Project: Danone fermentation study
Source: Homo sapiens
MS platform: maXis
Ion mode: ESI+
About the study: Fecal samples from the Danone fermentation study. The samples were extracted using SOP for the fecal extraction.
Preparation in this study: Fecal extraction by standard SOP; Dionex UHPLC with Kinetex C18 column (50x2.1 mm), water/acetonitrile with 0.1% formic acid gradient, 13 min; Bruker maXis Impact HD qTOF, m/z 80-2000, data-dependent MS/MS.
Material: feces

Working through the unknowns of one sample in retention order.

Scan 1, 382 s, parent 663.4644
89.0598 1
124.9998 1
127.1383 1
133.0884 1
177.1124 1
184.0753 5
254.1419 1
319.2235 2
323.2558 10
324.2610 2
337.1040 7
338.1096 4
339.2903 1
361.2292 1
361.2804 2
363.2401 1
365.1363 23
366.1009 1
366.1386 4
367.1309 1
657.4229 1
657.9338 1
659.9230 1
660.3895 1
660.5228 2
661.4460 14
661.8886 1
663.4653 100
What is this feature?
Best ion formula, uncertain: C33H68NaO11+. This ion alone may not settle the call.

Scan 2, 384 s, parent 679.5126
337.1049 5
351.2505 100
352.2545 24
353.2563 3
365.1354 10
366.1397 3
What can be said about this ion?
Best ion formula, uncertain: C38H72NaO8+. This scan alone may not settle the call. Estimated probability 0.76.
Peaks: m/z 351.2505 C19H36NaO4+

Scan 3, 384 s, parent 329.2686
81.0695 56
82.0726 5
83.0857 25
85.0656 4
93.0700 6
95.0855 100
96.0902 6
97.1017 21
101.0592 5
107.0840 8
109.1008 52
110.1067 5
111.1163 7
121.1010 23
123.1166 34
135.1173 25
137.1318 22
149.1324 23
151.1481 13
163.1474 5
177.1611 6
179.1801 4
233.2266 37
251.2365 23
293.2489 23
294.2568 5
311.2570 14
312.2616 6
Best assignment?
[M+H]+ of C19H36O4; a weak lead is Avocadene 1-acetate, C=CCCCCCCCCCCCC(O)CC(O)COC(C)=O or something close to it. Likely class: Fatty Acyls. Estimated probability 0.66.
Peaks: m/z 311.2570 C19H35O3+ (H2O lost) | m/z 293.2489 C19H33O2+ (2 H2O lost) | m/z 251.2365 C17H31O+ (C2H6O3 lost) | m/z 233.2266 C17H29+ (C2H8O4 lost) | m/z 163.1474 C12H19+ (C7H18O4 lost) | m/z 151.1481 C11H19+ (C8H18O4 lost) | m/z 149.1324 C11H17+ (C8H20O4 lost) | m/z 137.1318 C10H17+ (C9H20O4 lost) | m/z 135.1173 C10H15+ (C9H22O4 lost) | m/z 123.1166 C9H15+ | m/z 121.1010 C9H13+ | m/z 111.1163 C8H15+ | m/z 109.1008 C8H13+ | m/z 101.0592 C5H9O2+ | m/z 97.1017 C7H13+ | m/z 95.0855 C7H11+ | m/z 93.0700 C7H9+ | m/z 85.0656 C5H9O+ | m/z 83.0857 C6H11+ | m/z 81.0695 C6H9+
Candidates for C19H36O4 [M+H]+, with the chance of each: Avocadene 1-acetate, C=CCCCCCCCCCCCC(O)CC(O)COC(C)=O: 0.66 | [(3R,5R)-1,3-dihydroxyheptadec-16-en-5-yl] acetate, C=CCCCCCCCCCCC(CC(O)CCO)OC(C)=O: 0.07 | 3,5-dihydroxyheptadec-16-enyl acetate, C=CCCCCCCCCCCC(O)CC(O)CCOC(C)=O: 0.05 | 1,5-dihydroxyheptadec-16-en-3-yl acetate, C=CCCCCCCCCCCC(O)CC(CCO)OC(C)=O: 0.04 | something else: 0.18

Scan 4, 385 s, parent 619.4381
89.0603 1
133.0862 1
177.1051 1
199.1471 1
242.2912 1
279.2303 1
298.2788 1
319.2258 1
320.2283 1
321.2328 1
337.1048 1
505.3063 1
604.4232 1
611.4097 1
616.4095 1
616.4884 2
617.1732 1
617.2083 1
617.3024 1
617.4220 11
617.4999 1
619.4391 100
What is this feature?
Best ion formula, uncertain: C31H64NaO10+. This ion alone may not settle the call.

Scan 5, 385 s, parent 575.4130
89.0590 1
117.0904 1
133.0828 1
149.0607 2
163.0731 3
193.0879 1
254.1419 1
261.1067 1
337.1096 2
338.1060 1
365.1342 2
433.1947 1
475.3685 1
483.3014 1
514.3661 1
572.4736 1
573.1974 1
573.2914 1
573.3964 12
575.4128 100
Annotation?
Best ion formula, uncertain: C29H60NaO9+. This ion alone may not settle the call.

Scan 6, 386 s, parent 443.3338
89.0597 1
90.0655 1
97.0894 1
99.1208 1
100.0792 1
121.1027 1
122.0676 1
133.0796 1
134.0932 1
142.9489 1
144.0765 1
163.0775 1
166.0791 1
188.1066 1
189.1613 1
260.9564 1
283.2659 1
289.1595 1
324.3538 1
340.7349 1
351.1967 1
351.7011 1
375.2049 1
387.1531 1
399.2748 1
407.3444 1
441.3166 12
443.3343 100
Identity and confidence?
Best ion formula, uncertain: C23H48NaO6+. This ion alone may not settle the call.

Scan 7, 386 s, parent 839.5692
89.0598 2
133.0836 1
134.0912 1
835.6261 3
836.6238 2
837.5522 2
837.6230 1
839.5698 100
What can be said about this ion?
Best ion formula, uncertain: C41H84NaO15+. This ion alone may not settle the call.

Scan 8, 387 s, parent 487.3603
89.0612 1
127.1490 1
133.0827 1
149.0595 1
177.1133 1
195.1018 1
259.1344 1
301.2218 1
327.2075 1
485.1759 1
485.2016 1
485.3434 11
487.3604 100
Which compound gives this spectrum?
Best ion formula, uncertain: C25H52NaO7+. This ion alone may not settle the call.
